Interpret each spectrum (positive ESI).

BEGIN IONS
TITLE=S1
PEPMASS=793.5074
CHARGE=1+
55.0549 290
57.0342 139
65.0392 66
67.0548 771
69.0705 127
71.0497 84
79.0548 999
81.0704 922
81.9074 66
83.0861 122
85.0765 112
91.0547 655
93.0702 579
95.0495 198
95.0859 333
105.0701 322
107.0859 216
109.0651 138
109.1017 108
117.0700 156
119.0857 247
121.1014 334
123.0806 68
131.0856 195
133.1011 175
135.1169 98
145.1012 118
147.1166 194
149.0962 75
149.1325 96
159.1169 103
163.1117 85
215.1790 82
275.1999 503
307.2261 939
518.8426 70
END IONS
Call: Ion formula probably C44H73O12+. RT 1055 s.
Assigned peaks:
307.2261 = C19H31O3+
215.1790 = C16H23+
163.1117 = C11H15O+
159.1169 = C12H15+
149.1325 = C11H17+
149.0962 = C10H13O+
147.1166 = C11H15+
145.1012 = C11H13+
135.1169 = C10H15+
133.1011 = C10H13+
131.0856 = C10H11+
123.0806 = C8H11O+
121.1014 = C9H13+
119.0857 = C9H11+
117.0700 = C9H9+
109.1017 = C8H13+
109.0651 = C7H9O+
107.0859 = C8H11+
105.0701 = C8H9+
95.0859 = C7H11+
95.0495 = C6H7O+
93.0702 = C7H9+
91.0547 = C7H7+
83.0861 = C6H11+
81.0704 = C6H9+
79.0548 = C6H7+
71.0497 = C4H7O+
69.0705 = C5H9+
67.0548 = C5H7+
65.0392 = C5H5+
57.0342 = C3H5O+
55.0549 = C4H7+

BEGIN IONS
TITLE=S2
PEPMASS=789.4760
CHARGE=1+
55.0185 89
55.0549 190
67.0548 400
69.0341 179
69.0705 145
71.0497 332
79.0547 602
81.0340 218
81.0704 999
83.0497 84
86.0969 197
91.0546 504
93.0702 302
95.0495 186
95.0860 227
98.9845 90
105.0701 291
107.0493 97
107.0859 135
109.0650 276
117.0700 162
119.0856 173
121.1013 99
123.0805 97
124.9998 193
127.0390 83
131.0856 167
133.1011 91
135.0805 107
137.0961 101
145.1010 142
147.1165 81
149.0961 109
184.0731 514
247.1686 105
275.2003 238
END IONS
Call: By mass alone: 147.1165 C11H15+, 145.1010 C11H13+, 133.1011 C10H13+, 131.0856 C10H11+, 121.1013 C9H13+, 119.0856 C9H11+, 117.0700 C9H9+, 109.0650 C7H9O+, 107.0859 C8H11+, 107.0493 C7H7O+, 105.0701 C8H9+, 95.0860 C7H11+, 95.0495 C6H7O+, 93.0702 C7H9+, 91.0546 C7H7+, 86.0969 C5H12N+, 83.0497 C5H7O+, 81.0704 C6H9+, 81.0340 C5H5O+, 79.0547 C6H7+, 71.0497 C4H7O+, 69.0705 C5H9+, 69.0341 C4H5O+, 67.0548 C5H7+, 55.0549 C4H7+, 55.0185 C3H3O+. Commonly read as 91.0546 (benzyl or tropylium), though other structures fit. RT 946 s.

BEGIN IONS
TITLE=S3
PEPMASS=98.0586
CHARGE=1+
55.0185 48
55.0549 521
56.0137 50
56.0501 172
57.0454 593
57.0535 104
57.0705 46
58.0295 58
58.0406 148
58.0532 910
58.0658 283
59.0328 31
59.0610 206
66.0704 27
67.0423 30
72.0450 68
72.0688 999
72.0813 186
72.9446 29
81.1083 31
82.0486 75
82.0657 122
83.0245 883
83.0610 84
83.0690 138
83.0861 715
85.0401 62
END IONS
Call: By mass alone: 58.0658 C3H8N+, 57.0454 C2H5N2+, 56.0501 C3H6N+. RT 933 s.

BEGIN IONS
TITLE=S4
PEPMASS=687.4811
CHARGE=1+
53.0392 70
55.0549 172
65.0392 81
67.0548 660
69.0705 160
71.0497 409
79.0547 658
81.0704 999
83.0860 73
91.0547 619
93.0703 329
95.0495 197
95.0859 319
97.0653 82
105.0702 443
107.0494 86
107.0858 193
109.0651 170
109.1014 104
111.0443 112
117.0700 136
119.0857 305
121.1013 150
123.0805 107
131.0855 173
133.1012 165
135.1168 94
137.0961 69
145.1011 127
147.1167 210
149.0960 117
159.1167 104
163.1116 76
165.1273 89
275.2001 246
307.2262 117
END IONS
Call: Formula candidates: C41H67O8+ (score 0.80, explains 100%). The first would be C41H66O8 as [M+H]+. If C41H67O8+: assigned ions: 307.2262 C19H31O3+, 275.2001 C18H27O2+, 165.1273 C11H17O+, 163.1116 C11H15O+, 159.1167 C12H15+, 149.0960 C10H13O+, 147.1167 C11H15+, 145.1011 C11H13+, 137.0961 C9H13O+, 135.1168 C10H15+, 133.1012 C10H13+, 131.0855 C10H11+, 123.0805 C8H11O+, 121.1013 C9H13+, 119.0857 C9H11+, 117.0700 C9H9+, 111.0443 C6H7O2+, 109.1014 C8H13+, 109.0651 C7H9O+, 107.0858 C8H11+, 107.0494 C7H7O+, 105.0702 C8H9+, 97.0653 C6H9O+, 95.0859 C7H11+, 95.0495 C6H7O+, 93.0703 C7H9+, 91.0547 C7H7+, 83.0860 C6H11+, 81.0704 C6H9+, 79.0547 C6H7+, 71.0497 C4H7O+, 69.0705 C5H9+, 67.0548 C5H7+, 65.0392 C5H5+, 55.0549 C4H7+, 53.0392 C4H5+. RT 992 s.

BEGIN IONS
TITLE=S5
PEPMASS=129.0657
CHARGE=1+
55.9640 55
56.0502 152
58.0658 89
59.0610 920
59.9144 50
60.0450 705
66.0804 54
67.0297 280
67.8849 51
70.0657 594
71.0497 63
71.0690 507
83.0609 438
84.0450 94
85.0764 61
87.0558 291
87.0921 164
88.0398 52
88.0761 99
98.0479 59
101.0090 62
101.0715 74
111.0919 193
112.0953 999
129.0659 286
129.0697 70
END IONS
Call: Ion formula C5H9N2O2+; adduct and structure open. RT 983 s.
Assigned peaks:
129.0659 = C5H9N2O2+ (precursor)
101.0715 = C4H9N2O+ (loss of CO)
88.0398 = C3H6NO2+ (loss of C2H3N)
87.0558 = C3H7N2O+ (loss of C2H2O)
85.0764 = C4H9N2+ (loss of CO2)
84.0450 = C4H6NO+ (loss of CH3NO)
83.0609 = C4H7N2+ (loss of CH2O2)
71.0497 = C4H7O+ (loss of CH2N2O)
70.0657 = C4H8N+ (loss of CHNO2)
67.0297 = C3H3N2+ (loss of C2H6O2)
60.0450 = C2H6NO+ (loss of C3H3NO)
59.0610 = C2H7N2+ (loss of C3H2O2)
58.0658 = C3H8N+ (loss of C2HNO2)
56.0502 = C3H6N+ (loss of C2H3NO2)

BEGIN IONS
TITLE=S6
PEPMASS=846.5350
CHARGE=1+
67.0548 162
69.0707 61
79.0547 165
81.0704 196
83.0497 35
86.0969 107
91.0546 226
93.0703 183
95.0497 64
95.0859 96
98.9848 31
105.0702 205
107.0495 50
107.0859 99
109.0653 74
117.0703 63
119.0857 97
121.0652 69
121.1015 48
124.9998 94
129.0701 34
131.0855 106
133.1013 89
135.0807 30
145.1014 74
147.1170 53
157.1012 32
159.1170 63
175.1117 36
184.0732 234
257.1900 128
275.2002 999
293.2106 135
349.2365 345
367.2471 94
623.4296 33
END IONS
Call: By mass alone: 159.1170 C12H15+, 147.1170 C11H15+, 145.1014 C11H13+, 133.1013 C10H13+, 131.0855 C10H11+, 121.0652 C8H9O+, 119.0857 C9H11+, 117.0703 C9H9+, 109.0653 C7H9O+, 107.0859 C8H11+, 107.0495 C7H7O+, 105.0702 C8H9+, 95.0859 C7H11+, 95.0497 C6H7O+, 93.0703 C7H9+, 91.0546 C7H7+, 86.0969 C5H12N+, 81.0704 C6H9+, 79.0547 C6H7+, 69.0707 C5H9+, 67.0548 C5H7+. Commonly read as 91.0546 (benzyl or tropylium), though other structures fit. RT 930 s.

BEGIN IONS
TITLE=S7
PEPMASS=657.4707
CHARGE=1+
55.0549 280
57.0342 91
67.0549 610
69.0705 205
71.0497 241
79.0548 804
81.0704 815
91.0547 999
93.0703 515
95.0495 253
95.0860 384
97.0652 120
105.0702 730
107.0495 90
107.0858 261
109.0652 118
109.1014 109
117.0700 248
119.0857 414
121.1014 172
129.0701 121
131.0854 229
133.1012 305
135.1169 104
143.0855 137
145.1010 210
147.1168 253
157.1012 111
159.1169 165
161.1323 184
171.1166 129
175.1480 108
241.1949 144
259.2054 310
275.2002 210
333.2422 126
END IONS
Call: Formula candidates: C40H65O7+ (score 0.82, explains 100%). The first would be C40H64O7 as [M+H]+. If C40H65O7+: peaks explained: 333.2422 C21H33O3+, 275.2002 C18H27O2+, 259.2054 C18H27O+, 241.1949 C18H25+, 175.1480 C13H19+, 171.1166 C13H15+, 161.1323 C12H17+, 159.1169 C12H15+, 157.1012 C12H13+, 147.1168 C11H15+, 145.1010 C11H13+, 143.0855 C11H11+, 135.1169 C10H15+, 133.1012 C10H13+, 131.0854 C10H11+, 129.0701 C10H9+, 121.1014 C9H13+, 119.0857 C9H11+, 117.0700 C9H9+, 109.1014 C8H13+, 109.0652 C7H9O+, 107.0858 C8H11+, 107.0495 C7H7O+, 105.0702 C8H9+, 97.0652 C6H9O+, 95.0860 C7H11+, 95.0495 C6H7O+, 93.0703 C7H9+, 91.0547 C7H7+, 81.0704 C6H9+, 79.0548 C6H7+, 71.0497 C4H7O+, 69.0705 C5H9+, 67.0549 C5H7+, 57.0342 C3H5O+, 55.0549 C4H7+. RT 903 s.

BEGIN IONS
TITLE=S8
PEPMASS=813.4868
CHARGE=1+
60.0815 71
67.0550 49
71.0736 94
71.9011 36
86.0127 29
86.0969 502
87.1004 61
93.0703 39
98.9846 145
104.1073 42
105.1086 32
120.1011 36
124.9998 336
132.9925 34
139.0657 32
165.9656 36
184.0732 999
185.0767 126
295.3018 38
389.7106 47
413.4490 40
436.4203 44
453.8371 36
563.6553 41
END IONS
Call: By mass alone: 86.0969 C5H12N+, 60.0815 C3H10N+. RT 961 s.

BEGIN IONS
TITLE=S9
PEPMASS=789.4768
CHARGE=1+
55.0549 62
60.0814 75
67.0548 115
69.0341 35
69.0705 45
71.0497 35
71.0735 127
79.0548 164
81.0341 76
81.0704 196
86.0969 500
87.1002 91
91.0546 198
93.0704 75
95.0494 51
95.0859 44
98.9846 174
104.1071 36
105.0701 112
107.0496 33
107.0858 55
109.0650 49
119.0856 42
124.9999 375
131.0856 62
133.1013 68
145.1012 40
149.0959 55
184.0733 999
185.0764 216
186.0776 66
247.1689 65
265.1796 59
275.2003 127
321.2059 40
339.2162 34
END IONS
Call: By mass alone: 133.1013 C10H13+, 131.0856 C10H11+, 107.0858 C8H11+, 105.0701 C8H9+, 95.0494 C6H7O+, 93.0704 C7H9+, 91.0546 C7H7+, 86.0969 C5H12N+, 81.0704 C6H9+, 81.0341 C5H5O+, 79.0548 C6H7+, 67.0548 C5H7+, 60.0814 C3H10N+, 55.0549 C4H7+. Commonly read as 91.0546 (benzyl or tropylium), though other structures fit. RT 909 s.

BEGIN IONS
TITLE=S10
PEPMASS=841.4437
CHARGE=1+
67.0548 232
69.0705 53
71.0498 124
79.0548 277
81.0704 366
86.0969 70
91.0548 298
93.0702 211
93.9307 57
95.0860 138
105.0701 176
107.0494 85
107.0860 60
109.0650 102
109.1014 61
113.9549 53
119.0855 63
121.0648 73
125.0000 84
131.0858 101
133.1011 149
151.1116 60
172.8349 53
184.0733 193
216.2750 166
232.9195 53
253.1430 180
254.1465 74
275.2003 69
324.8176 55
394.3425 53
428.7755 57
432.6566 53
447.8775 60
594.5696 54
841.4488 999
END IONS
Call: By mass alone: 133.1011 C10H13+, 131.0858 C10H11+, 119.0855 C9H11+, 109.1014 C8H13+, 109.0650 C7H9O+, 107.0860 C8H11+, 107.0494 C7H7O+, 105.0701 C8H9+, 95.0860 C7H11+, 93.0702 C7H9+, 91.0548 C7H7+, 86.0969 C5H12N+, 81.0704 C6H9+, 79.0548 C6H7+, 71.0498 C4H7O+, 69.0705 C5H9+, 67.0548 C5H7+. Commonly read as 91.0548 (benzyl or tropylium), though other structures fit. RT 928 s.

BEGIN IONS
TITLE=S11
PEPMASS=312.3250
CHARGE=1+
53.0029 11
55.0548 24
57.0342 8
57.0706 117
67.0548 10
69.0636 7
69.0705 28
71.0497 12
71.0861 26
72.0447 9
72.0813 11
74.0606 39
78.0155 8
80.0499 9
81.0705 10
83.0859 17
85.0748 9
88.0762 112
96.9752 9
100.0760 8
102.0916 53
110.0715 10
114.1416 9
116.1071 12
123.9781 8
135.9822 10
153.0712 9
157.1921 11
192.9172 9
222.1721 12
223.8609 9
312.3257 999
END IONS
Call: Tentatively Icosanamide, CCCCCCCCCCCCCCCCCCCC(N)=O or a related isomer (C20H41NO, [M+H]+). Likely class: Fatty Acyls. RT 1051 s.
Chance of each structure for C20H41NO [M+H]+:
Icosanamide, CCCCCCCCCCCCCCCCCCCC(N)=O 28%
something else 72%
Assigned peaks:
312.3257 = C20H42NO+ (precursor)
116.1071 = C6H14NO+ (loss of C14H28)
102.0916 = C5H12NO+
100.0760 = C5H10NO+
88.0762 = C4H10NO+
83.0859 = C6H11+
81.0705 = C6H9+
74.0606 = C3H8NO+
72.0813 = C4H10N+
72.0447 = C3H6NO+
71.0861 = C5H11+
71.0497 = C4H7O+
69.0705 = C5H9+
67.0548 = C5H7+
57.0706 = C4H9+
57.0342 = C3H5O+
55.0548 = C4H7+

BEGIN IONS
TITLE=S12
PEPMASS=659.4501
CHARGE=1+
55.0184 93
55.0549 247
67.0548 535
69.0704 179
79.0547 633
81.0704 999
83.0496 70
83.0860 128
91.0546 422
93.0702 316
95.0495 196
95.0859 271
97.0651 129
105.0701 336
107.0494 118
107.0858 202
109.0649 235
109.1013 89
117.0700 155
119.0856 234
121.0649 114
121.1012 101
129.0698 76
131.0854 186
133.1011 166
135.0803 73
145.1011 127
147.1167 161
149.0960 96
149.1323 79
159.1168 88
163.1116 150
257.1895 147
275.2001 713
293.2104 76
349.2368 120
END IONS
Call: Ion formula probably C39H63O8+. RT 897 s.
Assigned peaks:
349.2368 = C21H33O4+
275.2001 = C18H27O2+
257.1895 = C18H25O+
163.1116 = C11H15O+
159.1168 = C12H15+
149.1323 = C11H17+
149.0960 = C10H13O+
147.1167 = C11H15+
145.1011 = C11H13+
135.0803 = C9H11O+
133.1011 = C10H13+
131.0854 = C10H11+
129.0698 = C10H9+
121.1012 = C9H13+
121.0649 = C8H9O+
119.0856 = C9H11+
117.0700 = C9H9+
109.1013 = C8H13+
109.0649 = C7H9O+
107.0858 = C8H11+
107.0494 = C7H7O+
105.0701 = C8H9+
97.0651 = C6H9O+
95.0859 = C7H11+
95.0495 = C6H7O+
93.0702 = C7H9+
91.0546 = C7H7+
83.0860 = C6H11+
83.0496 = C5H7O+
81.0704 = C6H9+
79.0547 = C6H7+
69.0704 = C5H9+
67.0548 = C5H7+
55.0549 = C4H7+
55.0184 = C3H3O+

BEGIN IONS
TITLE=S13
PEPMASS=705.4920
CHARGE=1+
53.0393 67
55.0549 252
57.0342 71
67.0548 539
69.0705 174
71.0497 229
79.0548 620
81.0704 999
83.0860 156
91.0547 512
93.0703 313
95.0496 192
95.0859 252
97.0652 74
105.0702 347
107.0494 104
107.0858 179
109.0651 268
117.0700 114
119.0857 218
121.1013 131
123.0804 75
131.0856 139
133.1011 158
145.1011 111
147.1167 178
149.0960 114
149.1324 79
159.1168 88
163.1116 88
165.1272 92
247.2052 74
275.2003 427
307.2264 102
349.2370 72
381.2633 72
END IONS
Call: Formula candidates: C41H69O9+ (score 0.75, explains 100%). The first would be C41H68O9 as [M+H]+. If C41H69O9+: fragments: 381.2633 C22H37O5+, 349.2370 C21H33O4+, 307.2264 C19H31O3+, 275.2003 C18H27O2+, 247.2052 C17H27O+, 165.1272 C11H17O+, 163.1116 C11H15O+, 159.1168 C12H15+, 149.1324 C11H17+, 149.0960 C10H13O+, 147.1167 C11H15+, 145.1011 C11H13+, 133.1011 C10H13+, 131.0856 C10H11+, 123.0804 C8H11O+, 121.1013 C9H13+, 119.0857 C9H11+, 117.0700 C9H9+, 109.0651 C7H9O+, 107.0858 C8H11+, 107.0494 C7H7O+, 105.0702 C8H9+, 97.0652 C6H9O+, 95.0859 C7H11+, 95.0496 C6H7O+, 93.0703 C7H9+, 91.0547 C7H7+, 83.0860 C6H11+, 81.0704 C6H9+, 79.0548 C6H7+, 71.0497 C4H7O+, 69.0705 C5H9+, 67.0548 C5H7+, 57.0342 C3H5O+, 55.0549 C4H7+, 53.0393 C4H5+. RT 926 s.

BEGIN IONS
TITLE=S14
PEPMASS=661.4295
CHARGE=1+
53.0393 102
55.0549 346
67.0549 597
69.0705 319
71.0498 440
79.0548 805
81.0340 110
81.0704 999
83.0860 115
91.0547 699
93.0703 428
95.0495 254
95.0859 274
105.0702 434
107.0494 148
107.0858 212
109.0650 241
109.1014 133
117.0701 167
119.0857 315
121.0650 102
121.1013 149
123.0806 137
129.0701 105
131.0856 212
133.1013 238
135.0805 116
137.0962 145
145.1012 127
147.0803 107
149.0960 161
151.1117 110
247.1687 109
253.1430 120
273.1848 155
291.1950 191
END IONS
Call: Ion formula probably C38H61O9+. This ion alone may not settle the call. RT 904 s.
Assigned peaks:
291.1950 = C18H27O3+
273.1848 = C18H25O2+
253.1430 = C14H21O4+
151.1117 = C10H15O+
149.0960 = C10H13O+
147.0803 = C10H11O+
145.1012 = C11H13+
137.0962 = C9H13O+
135.0805 = C9H11O+
133.1013 = C10H13+
131.0856 = C10H11+
129.0701 = C10H9+
123.0806 = C8H11O+
121.1013 = C9H13+
121.0650 = C8H9O+
119.0857 = C9H11+
117.0701 = C9H9+
109.1014 = C8H13+
109.0650 = C7H9O+
107.0858 = C8H11+
107.0494 = C7H7O+
105.0702 = C8H9+
95.0859 = C7H11+
95.0495 = C6H7O+
93.0703 = C7H9+
91.0547 = C7H7+
83.0860 = C6H11+
81.0704 = C6H9+
81.0340 = C5H5O+
79.0548 = C6H7+
71.0498 = C4H7O+
69.0705 = C5H9+
67.0549 = C5H7+
55.0549 = C4H7+
53.0393 = C4H5+

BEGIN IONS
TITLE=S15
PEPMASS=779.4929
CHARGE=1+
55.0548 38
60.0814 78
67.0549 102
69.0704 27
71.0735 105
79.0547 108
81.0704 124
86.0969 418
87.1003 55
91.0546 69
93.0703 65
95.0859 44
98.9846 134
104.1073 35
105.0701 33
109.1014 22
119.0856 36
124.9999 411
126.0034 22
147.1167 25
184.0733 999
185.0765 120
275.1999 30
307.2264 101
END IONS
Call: By mass alone: 93.0703 C7H9+, 91.0546 C7H7+, 86.0969 C5H12N+, 81.0704 C6H9+, 79.0547 C6H7+, 67.0549 C5H7+, 60.0814 C3H10N+. RT 1001 s.

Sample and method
Species: Arabidopsis thaliana
MS platform: Q Exactive
Preparation in this study: Frozen leaves extracted with methanol-water (1:1); C18 reverse-phase UPLC on Thermo Q Exactive, positive ESI, data-dependent MS/MS.
This injection: genotype: sulfotransferase 2a mutant; treatment: wounding; setting: ambient light; material: leaves; time: 0 h after wounding; extract: methanol-water (1:1); method: C18 reverse phase, positive ESI, Q Exactive
Study: Athaliana WT mutant 0-6h positive mode
